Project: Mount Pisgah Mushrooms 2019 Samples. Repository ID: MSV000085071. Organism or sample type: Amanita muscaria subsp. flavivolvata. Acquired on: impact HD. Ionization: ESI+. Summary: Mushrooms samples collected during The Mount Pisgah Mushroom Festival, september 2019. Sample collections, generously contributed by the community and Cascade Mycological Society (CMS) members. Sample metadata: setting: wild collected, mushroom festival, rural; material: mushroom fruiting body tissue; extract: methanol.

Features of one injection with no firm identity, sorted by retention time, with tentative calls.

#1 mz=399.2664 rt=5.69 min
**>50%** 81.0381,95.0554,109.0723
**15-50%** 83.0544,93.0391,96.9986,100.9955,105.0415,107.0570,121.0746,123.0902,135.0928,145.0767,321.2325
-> No confident formula. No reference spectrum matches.

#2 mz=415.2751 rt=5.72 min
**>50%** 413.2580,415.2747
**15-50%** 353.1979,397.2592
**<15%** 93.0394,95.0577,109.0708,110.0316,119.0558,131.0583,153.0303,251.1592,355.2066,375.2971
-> Best ion formula, uncertain: C28H35N2O+.

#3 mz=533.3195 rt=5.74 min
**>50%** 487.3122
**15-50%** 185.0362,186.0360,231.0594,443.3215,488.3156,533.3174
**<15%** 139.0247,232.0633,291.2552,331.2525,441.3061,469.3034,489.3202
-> Losses from the precursor: CH2O2 to 487.3122, CH2O2 + H2O to 469.3034. No confident formula. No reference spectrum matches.

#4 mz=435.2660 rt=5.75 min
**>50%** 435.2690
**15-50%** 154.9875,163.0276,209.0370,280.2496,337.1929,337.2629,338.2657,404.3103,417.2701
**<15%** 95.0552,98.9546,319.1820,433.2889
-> No confident formula. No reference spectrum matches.

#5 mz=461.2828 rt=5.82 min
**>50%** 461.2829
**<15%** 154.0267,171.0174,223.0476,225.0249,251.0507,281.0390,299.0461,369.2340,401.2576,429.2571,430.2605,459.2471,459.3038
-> Losses from the precursor: CH4O to 429.2571. No confident formula. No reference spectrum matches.

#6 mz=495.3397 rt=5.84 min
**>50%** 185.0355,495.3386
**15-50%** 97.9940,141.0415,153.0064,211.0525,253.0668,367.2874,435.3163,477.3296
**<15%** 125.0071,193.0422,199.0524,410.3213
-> Losses from the precursor: H2O to 477.3296, C2H4O2 to 435.3163. No confident formula. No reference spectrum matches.

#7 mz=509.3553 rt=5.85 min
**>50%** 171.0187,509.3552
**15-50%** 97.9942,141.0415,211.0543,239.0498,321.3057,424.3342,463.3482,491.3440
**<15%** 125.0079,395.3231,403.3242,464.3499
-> Losses from the precursor: H2O to 491.3440, CH2O2 to 463.3482. No confident formula. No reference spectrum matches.

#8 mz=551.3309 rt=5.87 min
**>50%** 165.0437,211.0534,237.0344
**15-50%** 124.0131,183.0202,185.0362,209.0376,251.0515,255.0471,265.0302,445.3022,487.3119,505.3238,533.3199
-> Losses from the precursor: H2O to 533.3199, CH2O2 to 505.3238, CH2O2 + H2O to 487.3119. No confident formula. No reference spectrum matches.

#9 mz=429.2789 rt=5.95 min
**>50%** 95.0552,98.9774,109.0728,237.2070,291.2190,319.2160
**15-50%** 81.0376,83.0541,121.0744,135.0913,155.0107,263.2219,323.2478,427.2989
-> By mass alone: 135.0913 C8H11N2+. No confident formula. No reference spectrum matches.

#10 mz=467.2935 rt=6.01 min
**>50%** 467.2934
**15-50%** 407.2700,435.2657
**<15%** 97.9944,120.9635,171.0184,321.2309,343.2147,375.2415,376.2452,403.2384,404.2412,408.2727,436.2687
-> Losses from the precursor: CH4O to 435.2657, C2H4O2 to 407.2700. No confident formula. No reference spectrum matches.

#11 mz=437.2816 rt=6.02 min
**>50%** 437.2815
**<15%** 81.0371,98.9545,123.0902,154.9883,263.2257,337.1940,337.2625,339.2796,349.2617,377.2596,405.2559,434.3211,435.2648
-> Losses from the precursor: CH4O to 405.2559, C2H4O2 to 377.2596. No confident formula. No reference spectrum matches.

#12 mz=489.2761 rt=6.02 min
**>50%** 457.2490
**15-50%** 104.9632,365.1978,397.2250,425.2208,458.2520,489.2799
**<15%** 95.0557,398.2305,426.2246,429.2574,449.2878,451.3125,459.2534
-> Best ion formula, uncertain: C30H37N2O4+.
Peak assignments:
  365.1978 = C23H27NO3+•
  397.2250 = C24H31NO4+•
  425.2208 = C28H29N2O2+ (C2H8O2 lost)
  457.2490 = C29H33N2O3+ (CH4O lost)
  489.2799 = C30H37N2O4+ precursor

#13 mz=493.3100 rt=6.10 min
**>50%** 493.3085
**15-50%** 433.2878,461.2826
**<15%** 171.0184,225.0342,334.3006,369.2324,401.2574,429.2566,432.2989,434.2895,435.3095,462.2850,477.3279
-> Losses from the precursor: CH4O to 461.2826, C2H4O2 to 433.2878. No confident formula. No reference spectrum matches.

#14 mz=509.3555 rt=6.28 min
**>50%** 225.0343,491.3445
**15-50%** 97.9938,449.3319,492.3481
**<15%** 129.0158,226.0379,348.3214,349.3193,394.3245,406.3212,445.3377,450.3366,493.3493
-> Losses from the precursor: H2O to 491.3445, C2H4O2 to 449.3319, CH2O2 + H2O to 445.3377. No confident formula. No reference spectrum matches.

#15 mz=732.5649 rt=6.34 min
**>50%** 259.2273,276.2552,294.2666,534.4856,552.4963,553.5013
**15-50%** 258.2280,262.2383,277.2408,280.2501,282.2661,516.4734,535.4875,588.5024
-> Probably HexCer 34:1;O4, C40H77NO10, as [M+H]+.

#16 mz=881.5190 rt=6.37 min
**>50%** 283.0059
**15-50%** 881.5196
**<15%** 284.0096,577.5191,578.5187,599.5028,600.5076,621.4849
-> Best ion formula, uncertain: C47H78O13P+. This ion alone may not settle the call.
Peak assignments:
  283.0059 = C4H12O12P+
  577.5191 = C37H69O4+
  599.5028 = C39H67O4+
  881.5196 = C47H78O13P+ precursor

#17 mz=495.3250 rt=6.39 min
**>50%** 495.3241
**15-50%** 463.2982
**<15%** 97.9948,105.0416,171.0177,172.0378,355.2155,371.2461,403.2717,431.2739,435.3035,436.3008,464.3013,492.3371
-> Losses from the precursor: CH4O to 463.2982, C2H4O2 to 435.3035. No confident formula. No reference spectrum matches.

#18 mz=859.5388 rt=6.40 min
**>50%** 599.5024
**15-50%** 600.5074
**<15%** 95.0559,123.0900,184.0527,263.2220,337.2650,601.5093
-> Best ion formula, uncertain: C45H80O13P+. A better scan would help confirm this.
Peak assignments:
  263.2220 = C14H31O4+
  599.5024 = C39H67O4+

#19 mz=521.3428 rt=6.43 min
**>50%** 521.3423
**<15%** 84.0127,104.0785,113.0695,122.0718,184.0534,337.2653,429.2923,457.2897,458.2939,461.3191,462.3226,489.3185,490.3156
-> Losses from the precursor: C2H4O2 to 461.3191. No confident formula. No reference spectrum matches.

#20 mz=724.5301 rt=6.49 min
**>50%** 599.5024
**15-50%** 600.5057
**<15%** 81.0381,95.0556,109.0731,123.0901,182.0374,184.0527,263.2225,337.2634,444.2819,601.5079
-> Best ion formula, uncertain: C41H75NO7P+.
Peak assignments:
  263.2225 = C14H31O4+
  599.5024 = C39H67O4+

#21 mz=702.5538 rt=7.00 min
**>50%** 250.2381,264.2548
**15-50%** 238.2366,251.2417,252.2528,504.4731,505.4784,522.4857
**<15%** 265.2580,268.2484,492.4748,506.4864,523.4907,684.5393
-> Best ion formula, uncertain: C39H76NO9+. Much of the strong signal is not assigned to this ion.

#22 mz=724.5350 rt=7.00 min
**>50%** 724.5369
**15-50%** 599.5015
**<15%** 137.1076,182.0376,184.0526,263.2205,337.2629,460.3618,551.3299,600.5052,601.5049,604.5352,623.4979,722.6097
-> Probably HexCer 33:1;O3, C39H75NO9, as [M+Na]+. This ion alone may not settle the call.
Peak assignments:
  263.2205 = C14H31O4+
  337.2629 = C20H35NO3+•
  460.3618 = C25H50NO6+
  599.5015 = C37H68NaO4+
  724.5369 = C39H75NNaO9+ precursor

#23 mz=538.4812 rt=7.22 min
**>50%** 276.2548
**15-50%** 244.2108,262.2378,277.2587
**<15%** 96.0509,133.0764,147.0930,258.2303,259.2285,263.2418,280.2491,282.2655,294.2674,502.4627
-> Ranked ion formulas (unconfirmed): C33H64NO4+, score 0.59. The first would be C33H63NO4 as [M+H]+. Under C33H64NO4+: fragment formulas: 502.4627 C33H60NO2+, 276.2548 C15H34NO3+, 262.2378 C14H32NO3+. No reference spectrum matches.

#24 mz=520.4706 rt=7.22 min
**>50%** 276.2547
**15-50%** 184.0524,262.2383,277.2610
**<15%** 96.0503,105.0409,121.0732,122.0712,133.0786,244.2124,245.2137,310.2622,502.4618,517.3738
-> By mass alone: 122.0712 C6H8N3+. No confident formula. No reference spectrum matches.

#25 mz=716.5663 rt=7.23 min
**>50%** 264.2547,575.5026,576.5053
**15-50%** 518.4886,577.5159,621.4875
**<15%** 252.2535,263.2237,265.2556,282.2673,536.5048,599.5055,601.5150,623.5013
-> Best ion formula, uncertain: C40H78NO9+. A better scan would help confirm this.

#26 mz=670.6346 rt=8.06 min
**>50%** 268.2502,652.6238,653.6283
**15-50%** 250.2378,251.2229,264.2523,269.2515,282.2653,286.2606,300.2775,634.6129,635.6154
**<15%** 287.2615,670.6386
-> Probably Cer 41:0;O4, C41H83NO5, as [M+H]+. Much of the strong signal is not assigned to this ion.

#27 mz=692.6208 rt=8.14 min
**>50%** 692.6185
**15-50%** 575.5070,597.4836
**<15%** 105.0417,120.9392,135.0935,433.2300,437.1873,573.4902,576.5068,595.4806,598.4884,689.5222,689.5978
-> Best ion formula, uncertain: C41H83NNaO5+. This ion alone may not settle the call.

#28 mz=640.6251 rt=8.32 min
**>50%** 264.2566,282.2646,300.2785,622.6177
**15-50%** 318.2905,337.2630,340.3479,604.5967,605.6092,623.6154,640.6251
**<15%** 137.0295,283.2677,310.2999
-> Composition C40H82NO4+; not identified further.

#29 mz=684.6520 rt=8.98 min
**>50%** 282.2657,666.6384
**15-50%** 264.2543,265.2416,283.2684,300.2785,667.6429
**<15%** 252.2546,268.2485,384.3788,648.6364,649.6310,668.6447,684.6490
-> Best ion formula, uncertain: C42H86NO5+.
